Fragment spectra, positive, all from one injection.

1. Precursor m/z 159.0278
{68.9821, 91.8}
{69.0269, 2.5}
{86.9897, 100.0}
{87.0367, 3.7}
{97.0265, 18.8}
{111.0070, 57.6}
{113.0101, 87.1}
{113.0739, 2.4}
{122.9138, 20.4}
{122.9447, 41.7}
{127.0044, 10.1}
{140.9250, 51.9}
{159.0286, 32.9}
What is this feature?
Tentative composition C5H4N4NaO+. This ion alone may not settle the call. Much of the strong signal is not assigned to this ion. tR 2.5 min.

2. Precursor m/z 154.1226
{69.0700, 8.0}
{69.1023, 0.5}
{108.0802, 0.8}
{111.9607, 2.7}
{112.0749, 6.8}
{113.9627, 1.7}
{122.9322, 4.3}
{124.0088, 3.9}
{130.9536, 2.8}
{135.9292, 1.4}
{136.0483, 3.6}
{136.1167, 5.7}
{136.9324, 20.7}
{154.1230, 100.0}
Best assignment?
Tentative composition C9H16NO+. This scan alone may not settle the call. tR 2.6 min.

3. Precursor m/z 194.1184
{58.0650, 51.9} C3H8N+
{60.0409, 7.3}
{70.0004, 4.7}
{88.9986, 8.7}
{106.9409, 8.3}
{107.0485, 16.1} C7H7O+ loss of C4H9NO
{112.0123, 8.2}
{135.0435, 100.0} C8H7O2+ loss of C3H9N
{135.0979, 1.1}
{140.0028, 4.3}
{150.9634, 8.9}
{150.9888, 1.3}
{159.0366, 1.9}
{170.8076, 1.0}
{176.1600, 5.4}
{177.9079, 4.0}
{194.1180, 72.7} C11H16NO2+ precursor
What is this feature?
Ion C11H16NO2+, likely [M+H]+ of C11H15NO2; structure open. This scan alone may not settle the call. tR 2.6 min.
Ranked candidates for C11H15NO2 [M+H]+: Butyl 4-aminobenzoate, CCCCOC(=O)c1ccc(N)cc1 16%; 1,3-Benzodioxolylbutanamine, CCC(N)Cc1ccc2c(c1)OCO2 4%; none of these 80%

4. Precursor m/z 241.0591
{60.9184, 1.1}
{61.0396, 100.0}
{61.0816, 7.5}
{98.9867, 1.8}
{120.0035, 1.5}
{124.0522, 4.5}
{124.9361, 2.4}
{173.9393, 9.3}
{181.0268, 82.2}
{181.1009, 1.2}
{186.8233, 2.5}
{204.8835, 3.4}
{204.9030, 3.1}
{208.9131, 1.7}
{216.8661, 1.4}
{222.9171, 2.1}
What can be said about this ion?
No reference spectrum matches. Candidate ion formulas, none certain: C6H14N2O6P+ (score 0.19, explains 53%). tR 2.7 min.

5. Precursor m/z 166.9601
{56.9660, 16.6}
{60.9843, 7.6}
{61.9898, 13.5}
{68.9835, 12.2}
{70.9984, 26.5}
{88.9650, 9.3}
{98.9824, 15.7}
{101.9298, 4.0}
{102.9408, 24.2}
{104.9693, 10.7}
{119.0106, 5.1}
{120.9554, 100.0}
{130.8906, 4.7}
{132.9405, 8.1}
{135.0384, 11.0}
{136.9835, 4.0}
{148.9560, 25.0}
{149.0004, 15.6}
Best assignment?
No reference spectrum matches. No formula scored well. Neutral losses: CH2O2 to 120.9554, H3PO4 to 68.9835. tR 2.7 min.

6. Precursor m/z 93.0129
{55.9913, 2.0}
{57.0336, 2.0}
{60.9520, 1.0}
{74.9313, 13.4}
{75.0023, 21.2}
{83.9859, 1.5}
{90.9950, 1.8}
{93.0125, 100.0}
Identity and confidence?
Likely inorganic or metal-containing ion. This scan alone may not settle the call. tR 2.7 min.

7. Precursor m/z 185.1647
{57.0687, 11.0}
{58.0654, 53.0} C3H8N+
{68.9916, 10.5}
{81.0690, 19.0}
{83.0482, 6.4}
{94.0636, 7.7}
{112.0753, 100.0} C6H10NO+ loss of C4H11N
{120.9538, 13.6}
{123.1180, 62.6} C9H15+ loss of CH6N2O
{136.9853, 19.3}
{138.9623, 6.5}
{149.0158, 11.2}
{154.9783, 7.3}
{166.8633, 8.0}
{166.9451, 6.1}
{166.9620, 27.0}
{168.1385, 17.0} C10H18NO+ loss of NH3
{185.1660, 92.2} C10H21N2O+ precursor
Which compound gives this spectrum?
The ion is C10H21N2O+. This scan alone may not settle the call. tR 2.7 min.

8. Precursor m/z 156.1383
{55.0186, 7.0} C3H3O+
{56.9633, 14.9}
{57.0693, 1.5}
{58.0653, 100.0} C3H8N+ loss of C6H10O
{68.9667, 10.0}
{68.9973, 5.0}
{83.0491, 8.4} C5H7O+ loss of C4H11N
{97.0859, 12.2}
{98.9836, 6.1}
{102.0079, 3.5}
{110.9757, 26.7}
{111.0086, 15.1}
{114.9034, 1.5}
{118.9209, 4.1}
{137.9326, 5.0}
{138.9358, 3.8}
{138.9739, 2.2}
{156.1361, 6.9}
Which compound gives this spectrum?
Tentative composition C9H18NO+. This scan alone may not settle the call. tR 2.7 min.
Ranked candidates: Triacetonamine, CC1(C)CC(=O)CC(C)(C)N1 as [M+H]+ 24%; 1,1,2,5-tetramethylpiperidin-1-ium-4-one, CC1C[N+](C)(C)C(C)CC1=O as [M]+ 4%; none of these 72%

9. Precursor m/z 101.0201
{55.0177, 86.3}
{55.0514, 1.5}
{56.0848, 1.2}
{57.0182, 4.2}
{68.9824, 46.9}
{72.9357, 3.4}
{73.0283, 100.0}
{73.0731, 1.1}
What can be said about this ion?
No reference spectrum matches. No formula scored well. tR 2.7 min.

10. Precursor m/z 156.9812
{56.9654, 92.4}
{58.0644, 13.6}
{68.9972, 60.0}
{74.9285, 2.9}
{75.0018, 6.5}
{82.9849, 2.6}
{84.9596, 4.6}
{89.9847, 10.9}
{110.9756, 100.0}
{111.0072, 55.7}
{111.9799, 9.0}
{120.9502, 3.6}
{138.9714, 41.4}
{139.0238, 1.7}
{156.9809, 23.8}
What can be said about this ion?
Likely inorganic or metal-containing ion. tR 2.7 min.

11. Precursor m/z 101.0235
{55.0182, 48.8} C3H3O+ loss of CH2O2
{68.9825, 29.8}
{72.9381, 3.9}
{73.0281, 100.0} C3H5O2+ loss of CO
{73.0605, 1.7}
{101.0243, 4.6} C4H5O3+ precursor
What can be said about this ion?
The ion is C4H5O3+. tR 2.7 min.
Ranked candidates: Succinic acid, O=C(O)CCC(=O)O as [M+H-H2O]+ 30%; Succinic anhydride, O=C1CCC(=O)O1 as [M+H]+ 6%; none of these 64%

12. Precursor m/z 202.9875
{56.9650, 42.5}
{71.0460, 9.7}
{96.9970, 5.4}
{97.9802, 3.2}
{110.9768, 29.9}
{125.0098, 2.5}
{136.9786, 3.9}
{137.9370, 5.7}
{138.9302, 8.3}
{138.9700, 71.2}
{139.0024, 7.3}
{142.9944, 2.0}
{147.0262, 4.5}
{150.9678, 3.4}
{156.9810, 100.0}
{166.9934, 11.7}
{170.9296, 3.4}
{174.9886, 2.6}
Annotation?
Likely inorganic or metal-containing ion. tR 2.8 min.

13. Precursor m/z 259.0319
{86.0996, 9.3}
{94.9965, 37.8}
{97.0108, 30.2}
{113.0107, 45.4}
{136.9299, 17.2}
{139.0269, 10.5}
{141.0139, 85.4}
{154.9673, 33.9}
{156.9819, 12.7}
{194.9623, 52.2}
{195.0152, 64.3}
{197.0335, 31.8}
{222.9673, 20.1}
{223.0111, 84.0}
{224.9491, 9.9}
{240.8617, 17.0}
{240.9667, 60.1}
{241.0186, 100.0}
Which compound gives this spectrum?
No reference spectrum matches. No formula scored well. Neutral losses: 2 H2O to 223.0111, CH2O2 + H2O to 195.0152. tR 2.8 min.

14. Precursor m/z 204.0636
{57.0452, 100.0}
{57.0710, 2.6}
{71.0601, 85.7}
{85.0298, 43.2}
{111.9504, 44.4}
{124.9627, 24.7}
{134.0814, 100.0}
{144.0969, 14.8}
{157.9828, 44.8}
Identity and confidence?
The ion is C9H11NNaO3+. This ion alone may not settle the call. Much of the strong signal is not assigned to this ion. tR 2.8 min.

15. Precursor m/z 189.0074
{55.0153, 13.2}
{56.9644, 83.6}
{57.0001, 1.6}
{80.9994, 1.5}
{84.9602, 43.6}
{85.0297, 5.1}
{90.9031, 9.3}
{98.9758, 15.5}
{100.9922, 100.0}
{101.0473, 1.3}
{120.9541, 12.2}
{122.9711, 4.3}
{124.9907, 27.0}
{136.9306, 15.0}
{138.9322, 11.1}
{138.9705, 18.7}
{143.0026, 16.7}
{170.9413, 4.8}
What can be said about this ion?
Likely calcium adduct ion: CaC5H9O5+. tR 2.9 min.

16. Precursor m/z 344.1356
{57.0350, 17.3}
{99.0441, 11.7} C5H7O2+
{119.0478, 19.8}
{127.0394, 14.5} C6H7O3+
{136.0761, 12.4} C8H10NO+
{147.0448, 13.2} C9H7O2+
{148.0752, 18.4} C9H10NO+
{161.0691, 29.8}
{165.0540, 83.4} C9H9O3+
{182.0808, 43.0} C9H12NO3+
{194.0787, 15.1}
{257.9926, 9.5}
{262.1080, 30.4} C14H16NO4+ loss of CH6O4
{264.0960, 15.1}
{280.1191, 87.8} C14H18NO5+ loss of CH2O2 + H2O
{302.9836, 23.5}
{308.1154, 100.0} C15H18NO6+ loss of 2 H2O
{326.1238, 92.9} C15H20NO7+ loss of H2O
What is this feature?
[M+H]+ of C15H21NO8; probably N-Fructosyl tyrosine, O=C(O)C(Cc1ccc(O)cc1)NCC1(O)OC(CO)C(O)C1O or a near isomer. Likely class: Carboxylic acids and derivatives. tR 2.9 min.
Ranked candidates for C15H21NO8 [M+H]+: N-(1-deoxy-fructopyranos-1-yl)-tyrosine betaine, O=C(O)C(Cc1ccc(O)cc1)NCC1(O)OCC(O)C(O)C1O 15%; N-Fructosyl tyrosine, O=C(O)C(Cc1ccc(O)cc1)NCC1(O)OC(CO)C(O)C1O 11%; O=C(O)C(Cc1ccc(O)cc1)NCC(=O)C(O)C(O)C(O)CO 3%; none of these 71%

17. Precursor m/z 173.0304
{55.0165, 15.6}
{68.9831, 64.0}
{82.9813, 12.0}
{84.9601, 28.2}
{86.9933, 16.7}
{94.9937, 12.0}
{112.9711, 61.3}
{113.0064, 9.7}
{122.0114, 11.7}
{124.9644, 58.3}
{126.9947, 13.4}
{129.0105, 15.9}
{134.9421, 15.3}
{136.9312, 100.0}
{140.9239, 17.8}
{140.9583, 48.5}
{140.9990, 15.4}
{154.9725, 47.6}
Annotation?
Likely inorganic or metal-containing ion. tR 2.9 min.

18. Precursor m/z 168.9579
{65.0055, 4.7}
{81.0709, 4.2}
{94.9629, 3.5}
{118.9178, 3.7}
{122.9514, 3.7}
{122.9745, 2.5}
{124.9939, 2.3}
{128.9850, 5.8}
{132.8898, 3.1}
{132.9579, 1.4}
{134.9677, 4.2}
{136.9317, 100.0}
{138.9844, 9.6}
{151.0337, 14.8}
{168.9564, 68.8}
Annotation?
Likely inorganic or metal-containing ion. tR 2.9 min.

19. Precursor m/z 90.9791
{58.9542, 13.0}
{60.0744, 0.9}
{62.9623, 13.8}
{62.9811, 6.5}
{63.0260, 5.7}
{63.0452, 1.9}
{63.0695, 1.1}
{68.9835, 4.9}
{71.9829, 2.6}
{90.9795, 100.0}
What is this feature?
Likely inorganic or metal-containing ion. tR 3.0 min.

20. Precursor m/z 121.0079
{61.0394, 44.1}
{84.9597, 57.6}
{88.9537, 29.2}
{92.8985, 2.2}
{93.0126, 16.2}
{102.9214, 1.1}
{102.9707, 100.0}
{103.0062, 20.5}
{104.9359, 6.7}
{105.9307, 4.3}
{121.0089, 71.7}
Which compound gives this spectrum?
Likely inorganic or metal-containing ion. tR 3.0 min.

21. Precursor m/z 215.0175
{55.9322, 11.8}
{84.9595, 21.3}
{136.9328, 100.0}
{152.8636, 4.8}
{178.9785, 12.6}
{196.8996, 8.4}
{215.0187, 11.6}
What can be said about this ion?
Likely inorganic or metal-containing ion. tR 3.0 min.

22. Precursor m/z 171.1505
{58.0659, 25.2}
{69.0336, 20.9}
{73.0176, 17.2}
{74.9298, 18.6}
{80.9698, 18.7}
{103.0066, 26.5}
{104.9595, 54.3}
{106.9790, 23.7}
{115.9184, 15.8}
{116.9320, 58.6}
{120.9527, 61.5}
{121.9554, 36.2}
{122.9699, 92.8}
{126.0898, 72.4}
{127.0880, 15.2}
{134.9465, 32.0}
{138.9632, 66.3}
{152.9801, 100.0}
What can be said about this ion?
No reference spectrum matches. No formula scored well. tR 3.0 min.

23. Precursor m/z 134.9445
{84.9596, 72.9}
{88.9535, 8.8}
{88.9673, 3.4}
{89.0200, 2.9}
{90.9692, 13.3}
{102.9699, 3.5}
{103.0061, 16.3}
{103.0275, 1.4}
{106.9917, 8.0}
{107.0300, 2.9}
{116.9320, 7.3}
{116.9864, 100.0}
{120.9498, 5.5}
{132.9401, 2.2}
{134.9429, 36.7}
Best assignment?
Likely inorganic or metal-containing ion. tR 3.0 min.

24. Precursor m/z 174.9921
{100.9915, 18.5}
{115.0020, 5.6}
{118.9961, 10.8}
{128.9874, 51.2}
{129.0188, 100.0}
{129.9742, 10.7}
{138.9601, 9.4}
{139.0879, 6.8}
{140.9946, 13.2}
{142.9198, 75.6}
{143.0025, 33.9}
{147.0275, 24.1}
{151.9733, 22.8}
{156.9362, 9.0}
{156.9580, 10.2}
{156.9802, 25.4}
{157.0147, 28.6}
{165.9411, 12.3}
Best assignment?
Likely inorganic or metal-containing ion. This scan alone may not settle the call. tR 3.0 min.

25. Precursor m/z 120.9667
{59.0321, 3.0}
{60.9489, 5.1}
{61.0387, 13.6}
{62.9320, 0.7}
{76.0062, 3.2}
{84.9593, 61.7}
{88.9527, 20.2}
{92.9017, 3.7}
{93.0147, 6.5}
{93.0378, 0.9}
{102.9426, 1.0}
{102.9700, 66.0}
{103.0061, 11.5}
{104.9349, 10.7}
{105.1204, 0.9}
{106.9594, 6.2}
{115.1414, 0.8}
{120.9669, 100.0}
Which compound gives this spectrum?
Likely inorganic or metal-containing ion. tR 3.1 min.

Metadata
Species: Mus musculus
Mass spectrometer: 6545 Q-TOF LC/MS
Study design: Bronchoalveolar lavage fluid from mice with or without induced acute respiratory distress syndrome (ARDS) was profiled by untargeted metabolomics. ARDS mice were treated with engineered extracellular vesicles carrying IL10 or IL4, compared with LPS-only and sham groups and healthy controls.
Run details: material: bronchoalveolar lavage fluid; extract: chloroform-methanol-water (1:3:1); treatment: untreated; health: healthy; latitude and longitude as deposited: 40.00 N, 83.02 W
Data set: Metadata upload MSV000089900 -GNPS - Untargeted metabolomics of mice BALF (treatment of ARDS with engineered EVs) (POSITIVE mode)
